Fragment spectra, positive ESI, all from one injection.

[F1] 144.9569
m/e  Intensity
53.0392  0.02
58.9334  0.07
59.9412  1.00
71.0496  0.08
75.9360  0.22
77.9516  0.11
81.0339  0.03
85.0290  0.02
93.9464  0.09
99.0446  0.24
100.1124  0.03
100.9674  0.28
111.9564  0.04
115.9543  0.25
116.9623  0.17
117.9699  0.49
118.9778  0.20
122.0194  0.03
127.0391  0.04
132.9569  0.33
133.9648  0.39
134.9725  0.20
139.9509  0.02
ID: Reads as inorganic or metal-containing ion. Retention 16 s.

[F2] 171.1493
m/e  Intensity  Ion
53.9398  0.02
55.0550  0.09  C4H7+
72.0450  0.86  C3H6NO+ loss of C6H13N
72.0811  0.02
83.0861  0.24  C6H11+ loss of C3H8N2O
89.0714  1.00  C3H9N2O+ loss of C6H10
100.1123  0.07  C6H14N+ loss of C3H5NO
121.9508  0.02
126.9558  0.03
130.9820  0.05
142.1467  0.04
144.9658  0.03
144.9975  0.04
158.9899  0.07
166.8404  0.02
171.1492  0.80  precursor
ID: C9H19N2O+; most likely C9H18N2O as [M+H]+. No structure assigned. Retention 19 s.
Possible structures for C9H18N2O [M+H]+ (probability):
  3-Cyclohexyl-1,1-dimethylurea, CN(C)C(=O)NC1CCCCC1 (0.28)
  none of these (0.72)

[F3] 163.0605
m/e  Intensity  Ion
59.9411  0.12
128.9509  0.12
149.0450  1.00  C5H9O5+ loss of CH2
163.0603  0.36  precursor
ID: Ion formula probably C6H11O5+. A better scan would help confirm this. Retention 20 s.

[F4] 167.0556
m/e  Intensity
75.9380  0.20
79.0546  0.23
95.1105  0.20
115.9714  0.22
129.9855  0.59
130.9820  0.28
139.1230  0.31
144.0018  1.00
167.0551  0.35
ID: Formula: undetermined. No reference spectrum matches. Retention 22 s.

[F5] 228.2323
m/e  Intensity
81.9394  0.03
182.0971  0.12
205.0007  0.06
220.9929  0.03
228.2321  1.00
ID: Ion formula probably C14H30NO+. A better scan would help confirm this. Retention 23 s.

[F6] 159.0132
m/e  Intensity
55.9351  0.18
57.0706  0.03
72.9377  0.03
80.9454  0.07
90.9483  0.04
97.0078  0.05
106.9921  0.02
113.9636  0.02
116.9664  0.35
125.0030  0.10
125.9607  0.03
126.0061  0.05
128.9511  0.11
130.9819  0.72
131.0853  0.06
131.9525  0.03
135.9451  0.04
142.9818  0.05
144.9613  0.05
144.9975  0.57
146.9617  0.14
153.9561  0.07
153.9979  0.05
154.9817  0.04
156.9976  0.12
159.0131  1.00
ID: Reads as inorganic or metal-containing ion. Retention 24 s.

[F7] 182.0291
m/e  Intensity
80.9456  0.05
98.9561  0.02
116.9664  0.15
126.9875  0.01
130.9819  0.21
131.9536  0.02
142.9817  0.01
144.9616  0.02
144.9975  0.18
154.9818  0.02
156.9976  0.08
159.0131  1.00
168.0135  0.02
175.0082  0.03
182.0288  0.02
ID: Reads as inorganic or metal-containing ion. A better scan would help confirm this. Retention 25 s.

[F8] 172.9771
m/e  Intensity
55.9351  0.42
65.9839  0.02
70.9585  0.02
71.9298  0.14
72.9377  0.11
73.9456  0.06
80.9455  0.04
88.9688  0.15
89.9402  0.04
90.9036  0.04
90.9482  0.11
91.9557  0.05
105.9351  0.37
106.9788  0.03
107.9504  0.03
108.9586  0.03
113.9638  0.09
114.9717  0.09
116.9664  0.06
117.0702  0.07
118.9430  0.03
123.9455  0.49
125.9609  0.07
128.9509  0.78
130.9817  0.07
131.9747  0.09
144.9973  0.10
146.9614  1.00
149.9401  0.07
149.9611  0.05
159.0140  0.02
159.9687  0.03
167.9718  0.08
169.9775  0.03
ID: Reads as inorganic or metal-containing ion. Retention 28 s.

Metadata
Instrument: Q Exactive HF
Study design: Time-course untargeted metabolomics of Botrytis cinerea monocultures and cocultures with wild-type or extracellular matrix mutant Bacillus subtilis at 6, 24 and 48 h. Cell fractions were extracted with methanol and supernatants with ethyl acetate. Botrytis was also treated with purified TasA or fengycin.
Sample metadata: run type: blank; method: C18 LC-MS positive mode, Q Exactive HF, DDA
Dataset: Botrytis-Bacillus - Interaction
Accession: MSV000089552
